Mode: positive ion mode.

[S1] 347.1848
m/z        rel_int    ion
347.183    100        C20H27O5+ precursor
287.083    27
283.171    20
329.175    19         C20H25O4+ loss of H2O
301.179    17         C19H25O3+ loss of CH2O2
287.164    16         C18H23O3+ loss of C2H4O2
255.137    15         C17H19O2+ loss of C3H8O3
179.106    14         C11H15O2+ loss of C9H12O3
141.090    13         C8H13O2+
107.085    13         C8H11+
Interpretation: Composition C20H27O5+; not identified further. (p = 0.99). tR 671 s.

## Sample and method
Source given for the study: environmental samples
Acquired on: Q Exactive
Preparation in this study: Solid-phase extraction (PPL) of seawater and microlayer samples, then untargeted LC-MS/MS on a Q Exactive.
Material: dissolved organic matter
Extract: solid-phase extraction (PPL)
Setting: seaspray mesocosm
Project: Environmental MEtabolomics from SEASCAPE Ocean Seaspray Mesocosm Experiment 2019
